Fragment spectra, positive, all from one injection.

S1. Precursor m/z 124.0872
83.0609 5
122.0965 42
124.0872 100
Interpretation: Best ion formula, uncertain: C6H10N3+. tR 20.7 min.

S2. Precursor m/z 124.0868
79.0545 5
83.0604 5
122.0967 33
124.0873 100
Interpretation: Best ion formula, uncertain: C6H10N3+. tR 20.7 min.

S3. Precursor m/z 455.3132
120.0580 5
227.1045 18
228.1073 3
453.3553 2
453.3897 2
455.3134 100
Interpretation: Best ion formula, uncertain: C27H44NaO4+. Estimated probability 0.59. tR 20.7 min.
Fragment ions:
- 120.0580 = C8H8O+•
- 227.1045 = C13H16NaO2+
- 455.3134 = C27H44NaO4+ (precursor)

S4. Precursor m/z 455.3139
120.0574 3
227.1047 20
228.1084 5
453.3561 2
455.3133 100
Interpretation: Best ion formula, uncertain: C27H44NaO4+. Estimated probability 0.59. tR 20.8 min.
Fragment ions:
- 120.0574 = C8H8O+•
- 227.1047 = C13H16NaO2+
- 455.3133 = C27H44NaO4+ (precursor)

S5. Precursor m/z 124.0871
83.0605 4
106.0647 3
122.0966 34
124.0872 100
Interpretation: Best ion formula, uncertain: C6H10N3+. This scan alone may not settle the call. tR 20.8 min.

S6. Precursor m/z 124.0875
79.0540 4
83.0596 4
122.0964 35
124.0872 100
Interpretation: Best ion formula, uncertain: C6H10N3+. tR 20.8 min.

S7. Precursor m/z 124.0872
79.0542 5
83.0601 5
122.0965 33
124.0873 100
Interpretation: Best ion formula, uncertain: C6H10N3+. tR 20.9 min.

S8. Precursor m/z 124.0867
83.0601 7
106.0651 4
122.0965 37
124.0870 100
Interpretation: Best ion formula, uncertain: C6H10N3+. This scan alone may not settle the call. tR 21.0 min.

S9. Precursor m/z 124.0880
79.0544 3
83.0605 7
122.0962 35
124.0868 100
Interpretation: Likely formula C6H9N3 ([M+H]+, ion C6H10N3+). tR 21.0 min.

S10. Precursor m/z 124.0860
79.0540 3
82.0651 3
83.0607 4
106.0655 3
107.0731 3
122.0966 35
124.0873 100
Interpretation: Fragments with one fitting formula: 83.0607 C4H7N2+, 82.0651 C5H8N+, 79.0540 C6H7+. No confident formula. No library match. tR 21.1 min.

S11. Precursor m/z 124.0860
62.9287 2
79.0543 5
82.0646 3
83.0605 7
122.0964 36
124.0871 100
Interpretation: Likely formula C6H9N3 ([M+H]+, ion C6H10N3+). tR 21.1 min.

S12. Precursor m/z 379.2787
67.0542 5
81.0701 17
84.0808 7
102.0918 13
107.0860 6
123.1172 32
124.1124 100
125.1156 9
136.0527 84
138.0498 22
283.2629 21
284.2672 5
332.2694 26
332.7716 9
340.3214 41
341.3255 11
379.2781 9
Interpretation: Fragments with one fitting formula: 124.1124 C8H14N+, 123.1172 C9H15+, 107.0860 C8H11+, 102.0918 C5H12NO+, 84.0808 C5H10N+, 81.0701 C6H9+, 67.0542 C5H7+. No confident formula. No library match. tR 21.2 min.

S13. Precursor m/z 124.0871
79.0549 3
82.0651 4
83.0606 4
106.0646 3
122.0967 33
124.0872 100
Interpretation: Best ion formula, uncertain: C6H10N3+. tR 21.2 min.

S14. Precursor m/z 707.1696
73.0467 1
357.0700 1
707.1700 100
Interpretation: Likely siloxane background ion. This scan alone may not settle the call. Estimated probability 0.93. tR 21.3 min.

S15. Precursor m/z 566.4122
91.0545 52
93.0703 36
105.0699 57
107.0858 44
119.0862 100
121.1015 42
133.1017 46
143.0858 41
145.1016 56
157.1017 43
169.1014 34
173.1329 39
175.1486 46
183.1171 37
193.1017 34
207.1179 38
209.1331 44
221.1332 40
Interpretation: Fragments with one fitting formula: 173.1329 C13H17+, 169.1014 C13H13+, 157.1017 C12H13+, 145.1016 C11H13+, 143.0858 C11H11+, 133.1017 C10H13+, 121.1015 C9H13+, 119.0862 C9H11+, 107.0858 C8H11+, 105.0699 C8H9+, 93.0703 C7H9+, 91.0545 C7H7+. Possible markers: 91.0545 (benzyl or tropylium). Tentative formulas, best first: C36H57NO2P+, score 0.11. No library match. tR 21.3 min.

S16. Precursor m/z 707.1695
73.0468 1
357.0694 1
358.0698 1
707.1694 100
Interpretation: Likely siloxane background ion. This scan alone may not settle the call. Estimated probability 0.93. tR 21.3 min.

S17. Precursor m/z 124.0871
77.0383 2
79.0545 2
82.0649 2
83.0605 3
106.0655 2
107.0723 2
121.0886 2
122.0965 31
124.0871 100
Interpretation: Best ion formula, uncertain: C6H10N3+. tR 21.3 min.

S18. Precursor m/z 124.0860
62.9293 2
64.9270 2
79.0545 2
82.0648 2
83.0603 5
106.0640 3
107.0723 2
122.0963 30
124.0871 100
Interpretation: Fragments with one fitting formula: 83.0603 C4H7N2+, 82.0648 C5H8N+, 79.0545 C6H7+. No confident formula. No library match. tR 21.4 min.

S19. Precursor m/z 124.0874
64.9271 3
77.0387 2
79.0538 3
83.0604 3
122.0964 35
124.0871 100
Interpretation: Best ion formula, uncertain: C6H10N3+. tR 21.5 min.

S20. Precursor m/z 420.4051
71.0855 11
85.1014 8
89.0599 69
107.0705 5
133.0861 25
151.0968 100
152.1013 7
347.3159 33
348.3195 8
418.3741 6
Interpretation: [M+NH4]+ of C24H50O4; a weak lead is 2-[2-(2-octadecoxyethoxy)ethoxy]ethanol, CCCCCCCCCCCCCCCCCCOCCOCCOCCO or something close to it. Class: Organooxygen compounds. Estimated probability 0.61. tR 21.6 min.
Candidates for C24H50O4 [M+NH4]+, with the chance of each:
- 2-[2-(2-octadecoxyethoxy)ethoxy]ethanol, CCCCCCCCCCCCCCCCCCOCCOCCOCCO (61%)
- CC(C)CCCCCCCCCCCCCCCOCCOCCOCCO (in silico) (3%)
- not listed (36%)
Fragment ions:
- 71.0855 = C5H11+
- 85.1014 = C6H13+
- 107.0705 = C4H11O3+
- 151.0968 = C6H15O4+
- 347.3159 = C20H43O4+ loss of C4H11N

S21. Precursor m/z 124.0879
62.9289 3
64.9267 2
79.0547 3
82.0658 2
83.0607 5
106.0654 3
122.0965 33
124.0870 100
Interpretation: Fragments with one fitting formula: 83.0607 C4H7N2+, 82.0658 C5H8N+, 79.0547 C6H7+. No confident formula. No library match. tR 21.6 min.

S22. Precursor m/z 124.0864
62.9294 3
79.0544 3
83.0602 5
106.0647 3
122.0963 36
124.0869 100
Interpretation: Best ion formula, uncertain: C6H10N3+. This scan alone may not settle the call. tR 21.6 min.

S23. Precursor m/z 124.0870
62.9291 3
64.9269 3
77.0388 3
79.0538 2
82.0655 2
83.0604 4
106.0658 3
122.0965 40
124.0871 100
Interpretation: Best ion formula, uncertain: C6H10N3+. tR 21.6 min.

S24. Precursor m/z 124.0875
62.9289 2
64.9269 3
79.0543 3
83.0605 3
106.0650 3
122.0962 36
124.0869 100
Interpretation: Best ion formula, uncertain: C6H10N3+. tR 21.7 min.

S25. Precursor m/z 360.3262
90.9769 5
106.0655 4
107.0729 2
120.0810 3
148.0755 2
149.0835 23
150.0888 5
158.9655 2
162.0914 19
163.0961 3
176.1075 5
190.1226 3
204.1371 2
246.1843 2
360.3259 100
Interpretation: Best ion formula, uncertain: C24H42NO+. Estimated probability 0.66. tR 21.7 min.
Fragment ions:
- 106.0655 = C7H8N+
- 120.0810 = C8H10N+
- 148.0755 = C9H10NO+
- 149.0835 = C9H11NO+•
- 162.0914 = C10H12NO+ loss of C14H30
- 176.1075 = C11H14NO+ loss of C13H28
- 190.1226 = C12H16NO+ loss of C12H26
- 360.3259 = C24H42NO+ (precursor)

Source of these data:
Source: Pseudo-nitzschia multistriata
Acquired on: Bruker Daltonics maXis series
Material: cell pellet endo-metabolites
Medium: artificial sea water
Study: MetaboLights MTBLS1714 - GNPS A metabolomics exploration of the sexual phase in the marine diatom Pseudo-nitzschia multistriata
